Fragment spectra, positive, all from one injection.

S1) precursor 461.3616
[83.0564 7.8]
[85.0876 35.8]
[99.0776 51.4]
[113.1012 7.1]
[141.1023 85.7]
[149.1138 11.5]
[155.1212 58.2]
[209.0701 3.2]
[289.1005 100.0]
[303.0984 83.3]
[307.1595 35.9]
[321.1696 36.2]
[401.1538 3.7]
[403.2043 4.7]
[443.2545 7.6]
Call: Best ion formula, uncertain: C29H49O4+. This ion alone may not settle the call. Some main peaks are unassigned, so the spectrum may be mixed. RT 1580 s.

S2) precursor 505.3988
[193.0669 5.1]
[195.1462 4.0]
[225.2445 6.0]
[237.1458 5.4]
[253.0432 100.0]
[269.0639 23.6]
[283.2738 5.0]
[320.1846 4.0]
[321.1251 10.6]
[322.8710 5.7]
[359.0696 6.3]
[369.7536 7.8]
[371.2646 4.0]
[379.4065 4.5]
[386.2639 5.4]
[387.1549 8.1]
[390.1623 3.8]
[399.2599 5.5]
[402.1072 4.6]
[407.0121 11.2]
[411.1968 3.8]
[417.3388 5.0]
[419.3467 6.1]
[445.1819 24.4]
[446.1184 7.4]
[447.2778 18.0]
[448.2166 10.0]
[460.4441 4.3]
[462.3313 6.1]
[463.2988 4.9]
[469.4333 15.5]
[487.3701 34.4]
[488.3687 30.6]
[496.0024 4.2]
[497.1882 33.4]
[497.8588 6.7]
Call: Best ion formula, uncertain: C30H53N2O4+. A better scan would help confirm this. RT 1596 s.

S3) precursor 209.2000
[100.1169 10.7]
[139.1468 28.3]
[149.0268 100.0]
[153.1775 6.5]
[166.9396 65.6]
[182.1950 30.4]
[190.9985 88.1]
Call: Best ion formula, uncertain: C13H25N2+. A better scan would help confirm this. Some main peaks are unassigned, so the spectrum may be mixed. RT 1599 s.

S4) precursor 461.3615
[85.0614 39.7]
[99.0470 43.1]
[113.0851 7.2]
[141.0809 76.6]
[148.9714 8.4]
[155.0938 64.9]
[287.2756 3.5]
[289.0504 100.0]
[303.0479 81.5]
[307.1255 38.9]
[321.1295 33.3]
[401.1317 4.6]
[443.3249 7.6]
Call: Best ion formula, uncertain: C29H49O4+. A better scan would help confirm this. Some main peaks are unassigned, so the spectrum may be mixed. RT 1600 s.

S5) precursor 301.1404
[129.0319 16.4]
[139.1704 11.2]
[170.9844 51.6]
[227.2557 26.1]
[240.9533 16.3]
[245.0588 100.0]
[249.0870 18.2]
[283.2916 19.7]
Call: Ion formula C16H22NaO4+; adduct and structure open. This ion alone may not settle the call. RT 1602 s.

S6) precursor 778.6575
[731.6129 5.2]
[742.8954 10.0]
[743.6141 100.0] <C47H83O6+ (H2O + NH3 lost)>
[760.6462 16.1] <C47H86NO6+ (H2O lost)>
[761.5735 35.1]
Call: Tentatively the lipid HexCer 41:2;O2 (C47H89NO8, [M+H-H2O]+). A better scan would help confirm this. RT 1604 s.

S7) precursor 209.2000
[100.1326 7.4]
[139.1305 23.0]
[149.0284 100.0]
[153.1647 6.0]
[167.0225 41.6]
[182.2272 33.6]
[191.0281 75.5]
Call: Ion formula C13H25N2+; adduct and structure open. A better scan would help confirm this. Some main peaks are unassigned, so the spectrum may be mixed. RT 1630 s.

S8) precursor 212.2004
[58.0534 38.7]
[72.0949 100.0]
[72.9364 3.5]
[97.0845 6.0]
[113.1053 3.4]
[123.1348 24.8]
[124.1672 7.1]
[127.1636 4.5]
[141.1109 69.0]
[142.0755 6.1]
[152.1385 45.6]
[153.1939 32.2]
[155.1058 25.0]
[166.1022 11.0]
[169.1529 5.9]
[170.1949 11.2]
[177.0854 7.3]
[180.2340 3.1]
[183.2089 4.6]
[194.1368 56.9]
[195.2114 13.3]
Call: Best ion formula, uncertain: C13H26NO+. A better scan would help confirm this. Some main peaks are unassigned, so the spectrum may be mixed. RT 1635 s.

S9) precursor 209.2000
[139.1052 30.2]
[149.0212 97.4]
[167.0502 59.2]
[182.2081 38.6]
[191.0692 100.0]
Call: Best ion formula, uncertain: C13H25N2+. A better scan would help confirm this. Some main peaks are unassigned, so the spectrum may be mixed. RT 1660 s.

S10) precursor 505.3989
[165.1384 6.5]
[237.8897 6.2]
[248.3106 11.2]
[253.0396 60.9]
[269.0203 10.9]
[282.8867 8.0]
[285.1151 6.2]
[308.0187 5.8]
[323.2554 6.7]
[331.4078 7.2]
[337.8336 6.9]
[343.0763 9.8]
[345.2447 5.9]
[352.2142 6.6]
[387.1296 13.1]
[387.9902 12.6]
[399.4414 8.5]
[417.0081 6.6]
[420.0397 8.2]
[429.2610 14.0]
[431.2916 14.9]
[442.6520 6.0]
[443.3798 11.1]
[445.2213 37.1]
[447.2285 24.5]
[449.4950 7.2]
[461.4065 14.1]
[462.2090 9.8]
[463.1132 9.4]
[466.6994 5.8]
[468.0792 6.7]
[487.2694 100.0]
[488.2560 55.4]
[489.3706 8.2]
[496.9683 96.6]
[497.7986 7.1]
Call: Best ion formula, uncertain: C30H53N2O4+. A better scan would help confirm this. RT 1668 s.

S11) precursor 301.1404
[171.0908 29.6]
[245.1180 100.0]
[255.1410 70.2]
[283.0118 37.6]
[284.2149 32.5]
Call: Best ion formula, uncertain: C16H22NaO4+. A better scan would help confirm this. RT 1673 s.

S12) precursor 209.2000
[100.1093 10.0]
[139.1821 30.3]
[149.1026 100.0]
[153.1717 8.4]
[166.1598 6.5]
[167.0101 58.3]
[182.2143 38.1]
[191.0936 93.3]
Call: Ion formula C13H25N2+; adduct and structure open. A better scan would help confirm this. Some main peaks are unassigned, so the spectrum may be mixed. RT 1681 s.

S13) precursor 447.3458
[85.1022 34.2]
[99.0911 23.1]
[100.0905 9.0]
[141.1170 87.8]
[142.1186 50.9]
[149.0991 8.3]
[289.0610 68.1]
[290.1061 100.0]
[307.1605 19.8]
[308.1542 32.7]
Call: Best ion formula, uncertain: C28H47O4+. A better scan would help confirm this. Some main peaks are unassigned, so the spectrum may be mixed. RT 1690 s.

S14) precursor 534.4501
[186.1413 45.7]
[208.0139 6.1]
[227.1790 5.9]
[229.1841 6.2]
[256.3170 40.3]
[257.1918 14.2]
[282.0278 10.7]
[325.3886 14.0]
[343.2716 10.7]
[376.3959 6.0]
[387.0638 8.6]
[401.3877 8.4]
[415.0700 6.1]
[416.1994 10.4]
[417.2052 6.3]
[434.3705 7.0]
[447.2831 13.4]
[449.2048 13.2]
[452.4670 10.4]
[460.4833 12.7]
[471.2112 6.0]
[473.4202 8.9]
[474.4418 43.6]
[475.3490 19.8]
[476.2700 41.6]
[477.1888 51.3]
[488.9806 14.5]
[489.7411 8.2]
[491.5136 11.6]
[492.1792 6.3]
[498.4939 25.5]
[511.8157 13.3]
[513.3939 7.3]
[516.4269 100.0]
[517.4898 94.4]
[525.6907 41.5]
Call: Best ion formula, uncertain: C33H60NO4+. A better scan would help confirm this. RT 1696 s.

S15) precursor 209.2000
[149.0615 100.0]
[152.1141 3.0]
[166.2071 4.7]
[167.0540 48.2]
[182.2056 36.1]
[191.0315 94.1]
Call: Best ion formula, uncertain: C13H25N2+. A better scan would help confirm this. Some main peaks are unassigned, so the spectrum may be mixed. RT 1702 s.

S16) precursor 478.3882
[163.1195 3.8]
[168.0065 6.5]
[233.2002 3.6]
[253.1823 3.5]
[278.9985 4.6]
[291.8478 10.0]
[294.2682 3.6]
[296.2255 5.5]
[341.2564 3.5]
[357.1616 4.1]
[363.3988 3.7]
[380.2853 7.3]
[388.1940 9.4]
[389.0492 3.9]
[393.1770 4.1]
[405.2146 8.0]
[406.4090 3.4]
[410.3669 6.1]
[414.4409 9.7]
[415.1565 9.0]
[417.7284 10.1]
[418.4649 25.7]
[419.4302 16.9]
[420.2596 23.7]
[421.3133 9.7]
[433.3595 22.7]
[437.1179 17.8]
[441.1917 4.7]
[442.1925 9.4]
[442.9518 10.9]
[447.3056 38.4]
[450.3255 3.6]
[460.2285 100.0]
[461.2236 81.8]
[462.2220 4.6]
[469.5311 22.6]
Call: Best ion formula, uncertain: C29H52NO4+. A better scan would help confirm this. Some main peaks are unassigned, so the spectrum may be mixed. RT 1707 s.

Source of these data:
Acquired on: LTQ Velos ETD
Sample: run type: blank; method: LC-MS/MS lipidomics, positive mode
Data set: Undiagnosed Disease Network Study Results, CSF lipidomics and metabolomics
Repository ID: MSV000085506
